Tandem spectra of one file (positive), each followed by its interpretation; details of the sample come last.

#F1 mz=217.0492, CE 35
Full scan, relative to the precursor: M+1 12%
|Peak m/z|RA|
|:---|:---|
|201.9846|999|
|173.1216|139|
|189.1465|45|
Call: Ion formula probably C12H9O4+. This scan alone may not settle the call. Much of the strong signal is not assigned to this ion. Observed at 71.7 min.

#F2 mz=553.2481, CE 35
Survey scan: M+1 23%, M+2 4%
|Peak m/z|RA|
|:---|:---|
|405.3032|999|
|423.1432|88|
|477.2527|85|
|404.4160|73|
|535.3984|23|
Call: Tentative formulas, best first: C29H37N4O5S+ (81% of fragment height). Observed at 71.7 min.

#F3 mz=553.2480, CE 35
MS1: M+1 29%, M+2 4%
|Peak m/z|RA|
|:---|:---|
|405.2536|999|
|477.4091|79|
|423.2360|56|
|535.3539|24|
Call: Tentative formulas, best first: C29H37N4O5S+ (78% of fragment height). Observed at 71.8 min.

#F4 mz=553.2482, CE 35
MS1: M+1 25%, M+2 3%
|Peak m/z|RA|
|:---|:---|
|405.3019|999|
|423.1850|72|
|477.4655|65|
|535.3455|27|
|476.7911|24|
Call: Tentative formulas, best first: C29H37N4O5S+ (74% of fragment height). Observed at 71.8 min.

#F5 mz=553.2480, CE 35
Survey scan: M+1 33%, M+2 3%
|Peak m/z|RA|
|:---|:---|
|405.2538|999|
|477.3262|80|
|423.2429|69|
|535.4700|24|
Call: Tentative formulas, best first: C29H37N4O5S+ (70% of fragment height). Observed at 71.9 min.

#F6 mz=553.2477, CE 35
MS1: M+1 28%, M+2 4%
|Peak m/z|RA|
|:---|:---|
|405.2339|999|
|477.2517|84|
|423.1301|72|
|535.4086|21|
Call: Tentative formulas, best first: C29H37N4O5S+ (86% of fragment height). Observed at 72.0 min.

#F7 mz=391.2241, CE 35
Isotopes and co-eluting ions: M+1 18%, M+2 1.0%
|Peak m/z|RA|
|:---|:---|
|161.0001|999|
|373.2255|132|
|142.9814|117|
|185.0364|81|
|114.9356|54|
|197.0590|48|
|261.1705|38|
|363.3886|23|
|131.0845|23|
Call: Tentative formulas, best first: C19H36O6P+ (47% of fragment height). If right, neutral C19H35O6P, [M+H]+. Under C19H36O6P+: main product ions: 185.0364 C8H10O3P+, 161.0001 C5H6O4P+. Observed at 72.1 min.

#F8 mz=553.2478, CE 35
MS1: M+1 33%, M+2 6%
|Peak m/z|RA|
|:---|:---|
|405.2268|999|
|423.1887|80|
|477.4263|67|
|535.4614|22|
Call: Tentative formulas, best first: C29H37N4O5S+ (70% of fragment height). Observed at 72.1 min.

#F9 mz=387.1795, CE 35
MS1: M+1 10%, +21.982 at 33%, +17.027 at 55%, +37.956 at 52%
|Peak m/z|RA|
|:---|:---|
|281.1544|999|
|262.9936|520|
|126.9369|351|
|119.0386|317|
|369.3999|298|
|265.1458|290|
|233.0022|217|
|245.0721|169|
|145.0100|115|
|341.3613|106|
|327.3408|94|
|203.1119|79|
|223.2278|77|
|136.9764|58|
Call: Ion formula probably C22H27O6+. Much of the strong signal is not assigned to this ion. Observed at 72.2 min.

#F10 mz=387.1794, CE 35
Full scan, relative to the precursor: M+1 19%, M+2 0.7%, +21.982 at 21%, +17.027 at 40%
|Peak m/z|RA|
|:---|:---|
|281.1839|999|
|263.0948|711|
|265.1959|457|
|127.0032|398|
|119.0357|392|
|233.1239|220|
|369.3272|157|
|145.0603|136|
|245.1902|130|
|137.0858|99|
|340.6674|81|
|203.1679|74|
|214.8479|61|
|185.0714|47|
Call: Fragments with one fitting formula: 145.0603 C5H9N2O3+, 127.0032 C5H3O4+. Observed at 72.6 min.

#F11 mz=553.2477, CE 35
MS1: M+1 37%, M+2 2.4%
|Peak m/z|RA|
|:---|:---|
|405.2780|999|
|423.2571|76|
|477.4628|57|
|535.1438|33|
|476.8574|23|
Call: Tentative formulas, best first: C29H37N4O5S+ (74% of fragment height). Observed at 72.8 min.

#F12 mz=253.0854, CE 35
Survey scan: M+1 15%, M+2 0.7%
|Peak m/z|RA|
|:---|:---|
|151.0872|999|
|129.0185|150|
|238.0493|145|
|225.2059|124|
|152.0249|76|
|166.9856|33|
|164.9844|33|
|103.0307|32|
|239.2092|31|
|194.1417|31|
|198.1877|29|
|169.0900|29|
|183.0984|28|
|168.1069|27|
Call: Tentative formulas, best first: C8H17N2O5S+ (40% of fragment height). Fragments with one fitting formula: 151.0872 C8H11N2O+. Observed at 72.8 min.

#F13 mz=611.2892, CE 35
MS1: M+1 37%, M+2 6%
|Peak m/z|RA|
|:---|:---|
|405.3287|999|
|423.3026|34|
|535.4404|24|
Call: Tentative formulas, best first: C31H49O8P2+ (85% of fragment height). Observed at 72.8 min.

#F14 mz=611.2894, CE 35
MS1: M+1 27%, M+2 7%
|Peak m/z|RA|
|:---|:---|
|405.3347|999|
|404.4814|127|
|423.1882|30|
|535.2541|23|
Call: No annotation. Observed at 72.9 min.

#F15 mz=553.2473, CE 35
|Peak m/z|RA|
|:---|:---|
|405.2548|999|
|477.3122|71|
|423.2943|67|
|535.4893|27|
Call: Tentative formulas, best first: C22H42N4O8PS+ (76% of fragment height). The spectrum may be mixed. Observed at 72.9 min.

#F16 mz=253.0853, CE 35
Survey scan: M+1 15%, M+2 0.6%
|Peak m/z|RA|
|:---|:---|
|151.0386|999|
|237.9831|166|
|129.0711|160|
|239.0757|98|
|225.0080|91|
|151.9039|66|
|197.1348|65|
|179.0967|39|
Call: Tentative formulas, best first: C16H13O3+ (32% of fragment height). Observed at 73.0 min.

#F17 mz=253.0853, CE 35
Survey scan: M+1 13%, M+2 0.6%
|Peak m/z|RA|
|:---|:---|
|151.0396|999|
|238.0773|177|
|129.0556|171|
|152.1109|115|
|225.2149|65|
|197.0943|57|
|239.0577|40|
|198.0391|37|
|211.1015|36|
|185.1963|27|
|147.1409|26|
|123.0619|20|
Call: Tentative formulas, best first: C16H13O3+ (23% of fragment height). Observed at 73.0 min.

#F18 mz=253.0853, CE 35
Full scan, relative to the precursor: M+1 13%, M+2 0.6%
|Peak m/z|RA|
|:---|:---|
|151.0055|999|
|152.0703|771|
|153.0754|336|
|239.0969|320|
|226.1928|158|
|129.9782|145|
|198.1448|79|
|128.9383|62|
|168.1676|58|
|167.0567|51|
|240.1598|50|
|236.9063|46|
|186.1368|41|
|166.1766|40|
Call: Tentative formulas, best first: C8H17N2O5S+ (40% of fragment height). Observed at 73.0 min.

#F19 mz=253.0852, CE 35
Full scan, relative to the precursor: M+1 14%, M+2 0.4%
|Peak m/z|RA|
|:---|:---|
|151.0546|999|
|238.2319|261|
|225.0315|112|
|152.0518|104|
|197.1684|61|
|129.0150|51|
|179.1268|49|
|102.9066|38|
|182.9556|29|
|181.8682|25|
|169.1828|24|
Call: Tentative formulas, best first: C16H13O3+ (21% of fragment height). Observed at 73.1 min.

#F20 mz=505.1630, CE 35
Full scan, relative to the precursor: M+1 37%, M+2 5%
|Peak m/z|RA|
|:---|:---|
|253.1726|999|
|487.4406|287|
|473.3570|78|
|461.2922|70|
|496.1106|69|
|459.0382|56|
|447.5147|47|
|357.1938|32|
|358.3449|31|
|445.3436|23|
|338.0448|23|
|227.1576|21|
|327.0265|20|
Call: Tentative formulas, best first: C24H29N2O8S+ (37% of fragment height). Observed at 73.1 min.

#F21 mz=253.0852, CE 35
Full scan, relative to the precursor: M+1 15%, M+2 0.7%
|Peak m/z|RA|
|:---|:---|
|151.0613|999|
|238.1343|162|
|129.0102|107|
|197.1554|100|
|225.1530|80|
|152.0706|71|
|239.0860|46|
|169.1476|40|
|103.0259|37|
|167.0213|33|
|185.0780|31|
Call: Fragments with one fitting formula: 151.0613 C6H7N4O+. Observed at 73.2 min.

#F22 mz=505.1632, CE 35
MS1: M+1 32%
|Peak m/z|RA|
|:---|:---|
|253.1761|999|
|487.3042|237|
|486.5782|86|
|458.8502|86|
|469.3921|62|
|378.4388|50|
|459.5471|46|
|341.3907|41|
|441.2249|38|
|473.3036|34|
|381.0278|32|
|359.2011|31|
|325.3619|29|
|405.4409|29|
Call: Tentative formulas, best first: C30H27F2O3S+ (24% of fragment height). Observed at 73.3 min.

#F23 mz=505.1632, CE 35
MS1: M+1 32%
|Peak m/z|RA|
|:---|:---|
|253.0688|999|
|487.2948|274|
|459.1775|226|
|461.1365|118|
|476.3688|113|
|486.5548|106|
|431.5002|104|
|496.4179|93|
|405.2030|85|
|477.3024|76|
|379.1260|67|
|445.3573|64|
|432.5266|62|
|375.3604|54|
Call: Tentative formulas, best first: C30H27F2O3S+ (36% of fragment height). Observed at 73.4 min.

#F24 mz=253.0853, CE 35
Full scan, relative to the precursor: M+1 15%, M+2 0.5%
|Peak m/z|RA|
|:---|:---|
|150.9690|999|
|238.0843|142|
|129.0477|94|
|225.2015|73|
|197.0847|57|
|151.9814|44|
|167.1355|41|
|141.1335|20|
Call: Tentative formulas, best first: C8H17N2O5S+ (43% of fragment height). Observed at 73.4 min.

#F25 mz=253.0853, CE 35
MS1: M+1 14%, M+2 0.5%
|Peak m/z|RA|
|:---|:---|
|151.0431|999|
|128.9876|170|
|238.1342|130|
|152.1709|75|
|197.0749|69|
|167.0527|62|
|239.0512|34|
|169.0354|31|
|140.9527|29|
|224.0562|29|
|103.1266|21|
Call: Tentative formulas, best first: C8H17N2O5S+ (39% of fragment height). Observed at 73.4 min.

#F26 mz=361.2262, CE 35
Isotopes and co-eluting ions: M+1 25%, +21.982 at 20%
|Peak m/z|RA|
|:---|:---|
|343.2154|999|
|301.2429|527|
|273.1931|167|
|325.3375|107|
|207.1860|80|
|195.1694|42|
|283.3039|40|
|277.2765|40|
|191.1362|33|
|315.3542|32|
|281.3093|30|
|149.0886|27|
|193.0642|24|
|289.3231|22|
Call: Tentative formulas, best first: C16H33N4O3S+ (60% of fragment height). Precursor loses H2O to 343.2154. Observed at 73.7 min.

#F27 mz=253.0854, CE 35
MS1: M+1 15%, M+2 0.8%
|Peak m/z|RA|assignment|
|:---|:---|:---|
|253.0869|999|precursor|
|151.0393|175|C8H7O3+|
|238.1876|26||
|152.0853|26||
|128.9768|23||
|225.1944|18||
|197.1961|7||
|239.1500|6||
|185.1405|5||
Call: Ion formula probably C16H13O3+. Observed at 73.7 min.
Candidates for C16H12O3 [M+H]+, with the chance of each: 5-hydroxy-7-methyl-2-phenylchromen-4-one, Cc1cc(O)c2c(=O)cc(-c3ccccc3)oc2c1 (10%); none of these (90%)

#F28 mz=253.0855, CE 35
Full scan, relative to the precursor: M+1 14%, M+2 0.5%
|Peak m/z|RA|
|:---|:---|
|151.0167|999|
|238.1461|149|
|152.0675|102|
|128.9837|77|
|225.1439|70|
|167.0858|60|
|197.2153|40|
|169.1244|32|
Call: Tentative formulas, best first: C8H17N2O5S+ (46% of fragment height). Observed at 73.8 min.

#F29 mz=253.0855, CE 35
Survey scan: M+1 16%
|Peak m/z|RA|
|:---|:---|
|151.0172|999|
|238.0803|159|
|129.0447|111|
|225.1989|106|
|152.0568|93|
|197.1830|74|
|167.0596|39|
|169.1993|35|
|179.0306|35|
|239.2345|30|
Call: Tentative formulas, best first: C16H13O3+ (30% of fragment height). Observed at 73.8 min.

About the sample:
Listed for the study as a whole: Petroselinum crispum, blank sample
Acquired on: LTQ-FT (Thermo Fisher Scientific)
Sample: treatment: cultivation shelf grown, 15N labeled; tissue: root; cultivar: Paramount; organism: Petroselinum crispum
Project: LC-MS analysis of parsley
